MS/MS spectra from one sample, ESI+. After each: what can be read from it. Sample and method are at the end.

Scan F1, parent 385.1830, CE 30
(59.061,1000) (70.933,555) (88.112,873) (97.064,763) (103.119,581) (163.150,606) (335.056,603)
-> Composition C17H30NaO8+; not identified further. Another ion of the same compound would help confirm this. Some main peaks are unassigned, so the spectrum may be mixed. The spectrum may be mixed. It comes off at 3 s.

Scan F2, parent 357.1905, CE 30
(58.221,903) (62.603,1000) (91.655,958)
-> Best ion formula, uncertain: C18H29O7+. Another ion of the same compound would help confirm this. Some main peaks are unassigned, so the spectrum may be mixed. The spectrum may be mixed. It comes off at 7 s.

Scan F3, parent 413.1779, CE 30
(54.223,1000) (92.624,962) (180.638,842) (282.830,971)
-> Best ion formula, uncertain: C18H30NaO9+. Another ion of the same compound would help confirm this. Some main peaks are unassigned, so the spectrum may be mixed. The spectrum may be mixed. It comes off at 8 s.

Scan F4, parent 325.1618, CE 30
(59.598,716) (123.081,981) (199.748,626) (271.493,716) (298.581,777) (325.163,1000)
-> Best ion formula, uncertain: C15H26NaO6+. Another ion of the same compound would help confirm this. Some main peaks are unassigned, so the spectrum may be mixed. The spectrum may be mixed. It comes off at 10 s.

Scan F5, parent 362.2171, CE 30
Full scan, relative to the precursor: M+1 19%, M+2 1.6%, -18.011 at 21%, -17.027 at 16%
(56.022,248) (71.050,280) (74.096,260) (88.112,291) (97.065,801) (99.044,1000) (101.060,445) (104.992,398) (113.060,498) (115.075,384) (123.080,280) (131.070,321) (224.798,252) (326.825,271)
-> Best ion formula, uncertain: C17H32NO7+. It comes off at 25 s.
Annotated peaks: 131.070 C6H11O3+; 123.080 C8H11O+; 115.075 C6H11O2+; 113.060 C6H9O2+; 101.060 C5H9O2+; 99.044 C5H7O2+; 97.065 C6H9O+; 71.050 C4H7O+

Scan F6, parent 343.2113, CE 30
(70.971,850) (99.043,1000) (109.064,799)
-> Best ion formula, uncertain: C18H31O6+. The spectrum may be mixed. It comes off at 29 s.
Annotated peaks: 109.064 C7H9O+; 99.043 C5H7O2+

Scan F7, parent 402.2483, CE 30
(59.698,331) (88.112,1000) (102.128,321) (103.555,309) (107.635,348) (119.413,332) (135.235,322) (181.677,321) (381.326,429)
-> Best ion formula, uncertain: C20H36NO7+. Another ion of the same compound would help confirm this. Some main peaks are unassigned, so the spectrum may be mixed. The spectrum may be mixed. It comes off at 35 s.

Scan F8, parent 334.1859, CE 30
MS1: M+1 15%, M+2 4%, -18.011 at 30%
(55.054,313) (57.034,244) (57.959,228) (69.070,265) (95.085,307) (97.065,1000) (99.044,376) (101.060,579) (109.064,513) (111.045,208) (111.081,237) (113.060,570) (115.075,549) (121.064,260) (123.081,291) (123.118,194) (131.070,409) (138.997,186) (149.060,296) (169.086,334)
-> Likely formula C15H24O7 ([M+NH4]+, ion C15H28NO7+). It comes off at 38 s.
Annotated peaks: 169.086 C9H13O3+; 149.060 C9H9O2+; 131.070 C6H11O3+; 123.081 C8H11O+; 121.064 C8H9O+; 115.075 C6H11O2+; 113.060 C6H9O2+; 111.081 C7H11O+; 111.045 C6H7O2+; 109.064 C7H9O+; 101.060 C5H9O2+; 99.044 C5H7O2+; 97.065 C6H9O+; 95.085 C7H11+; 69.070 C5H9+; 57.034 C3H5O+; 55.054 C4H7+

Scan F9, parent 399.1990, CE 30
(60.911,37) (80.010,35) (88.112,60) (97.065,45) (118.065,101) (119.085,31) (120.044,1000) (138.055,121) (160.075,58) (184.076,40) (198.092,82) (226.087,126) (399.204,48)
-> Fragments with one fitting formula: 138.055 C7H8NO2+, 118.065 C8H8N+, 88.112 C5H14N+. No confident formula. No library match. The spectrum may be mixed. It comes off at 38 s.

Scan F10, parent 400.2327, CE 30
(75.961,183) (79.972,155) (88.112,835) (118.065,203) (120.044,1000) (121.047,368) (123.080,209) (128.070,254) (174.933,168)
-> Best ion formula, uncertain: C20H34NO7+. The spectrum may be mixed. It comes off at 39 s.
Annotated peaks: 128.070 C6H10NO2+; 123.080 C8H11O+; 120.044 C7H6NO+; 118.065 C8H8N+; 88.112 C5H14N+
Ranked candidates for C20H33NO7 [M+H]+: candoxatrilat, COCCOCC(CC1(C(=O)NC2CCC(C(=O)O)CC2)CCCC1)C(=O)O (0.13); none of these (0.87)

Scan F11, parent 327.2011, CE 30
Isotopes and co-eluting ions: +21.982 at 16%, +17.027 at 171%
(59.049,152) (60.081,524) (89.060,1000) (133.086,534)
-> Likely heptaethylene glycol, OCCOCCOCCOCCOCCOCCOCCO (C14H30O8, [M+H]+). Likely class: Organooxygen compounds. It comes off at 40 s.
Annotated peaks: 133.086 C6H13O3+ (*CCOCCOCCO); 89.060 C4H9O2+ (*CCOCCO); 59.049 C3H7O+
Ranked candidates for C14H30O8 [M+H]+: heptaethylene glycol, OCCOCCOCCOCCOCCOCCOCCO (0.73); none of these (0.27)

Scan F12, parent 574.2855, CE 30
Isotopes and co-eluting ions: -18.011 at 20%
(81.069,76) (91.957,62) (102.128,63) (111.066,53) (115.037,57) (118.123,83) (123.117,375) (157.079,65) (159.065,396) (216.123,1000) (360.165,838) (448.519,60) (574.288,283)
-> Best ion formula, uncertain: C27H44NO12+. It comes off at 41 s.
Annotated peaks: 574.288 C27H44NO12+ precursor; 360.165 C16H26NO8+; 216.123 C10H18NO4+; 159.065 C7H11O4+; 123.117 C9H15+; 118.123 C6H16NO+; 102.128 C6H16N+; 81.069 C6H9+

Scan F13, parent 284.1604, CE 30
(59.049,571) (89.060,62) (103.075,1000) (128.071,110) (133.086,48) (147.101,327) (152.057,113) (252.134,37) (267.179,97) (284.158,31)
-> Fragments with one fitting formula: 147.101 C7H15O3+, 128.071 C6H10NO2+, 103.075 C5H11O2+, 89.060 C4H9O2+, 59.049 C3H7O+. No confident formula. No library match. The spectrum may be mixed. It comes off at 41 s.

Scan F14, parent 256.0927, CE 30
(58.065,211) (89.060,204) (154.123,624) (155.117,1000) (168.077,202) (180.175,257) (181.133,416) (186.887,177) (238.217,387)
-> Composition C10H14N3O5+; not identified further. This scan alone may not settle the call. The spectrum may be mixed. It comes off at 42 s.

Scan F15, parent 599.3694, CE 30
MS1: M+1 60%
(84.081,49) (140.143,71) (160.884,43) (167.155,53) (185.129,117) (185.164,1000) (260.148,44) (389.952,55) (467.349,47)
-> Fragments with one fitting formula: 140.143 C9H18N+. Candidate ion formulas, none certain: C34H51N2O7+ (score 0.10, explains 58%). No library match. It comes off at 43 s.

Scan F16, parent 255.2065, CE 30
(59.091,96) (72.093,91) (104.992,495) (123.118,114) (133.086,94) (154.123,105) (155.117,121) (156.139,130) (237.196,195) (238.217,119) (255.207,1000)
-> Mass differences fit H2O to 237.196. Fragments with one fitting formula: 155.117 C8H15N2O+. No confident formula. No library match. The spectrum may be mixed. It comes off at 44 s.

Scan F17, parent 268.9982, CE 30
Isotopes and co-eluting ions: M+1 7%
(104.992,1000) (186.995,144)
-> Likely salt cluster ion: C6H9O6Na4+. This scan alone may not settle the call. It comes off at 44 s.

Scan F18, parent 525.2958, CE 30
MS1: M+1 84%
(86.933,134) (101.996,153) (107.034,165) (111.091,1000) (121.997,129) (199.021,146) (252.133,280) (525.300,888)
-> Fragments with one fitting formula: 111.091 C6H11N2+, 107.034 C3H7O4+. No confident formula. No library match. It comes off at 44 s.

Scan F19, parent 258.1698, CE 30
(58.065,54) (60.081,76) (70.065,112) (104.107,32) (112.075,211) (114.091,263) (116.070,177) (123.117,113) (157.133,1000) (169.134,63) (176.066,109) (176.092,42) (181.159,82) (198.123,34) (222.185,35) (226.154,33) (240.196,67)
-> Fragments with one fitting formula: 123.117 C9H15+, 116.070 C5H10NO2+, 114.091 C6H12NO+, 112.075 C6H10NO+, 70.065 C4H8N+, 60.081 C3H10N+, 58.065 C3H8N+. No confident formula. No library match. The spectrum may be mixed. It comes off at 45 s.

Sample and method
Organism: Caenorhabditis elegans
Mass spectrometer: Thermo Orbitrap ID-X Tribrid
Time: day 1 adult
Medium: NGM plates with OP50, 51 mM NaCl
Material: whole worms (day 1 adults)
Genotype: wild type
Method: positive mode lipidomics, C18
Sample metadata: sample source: C.Elegans tissue
Data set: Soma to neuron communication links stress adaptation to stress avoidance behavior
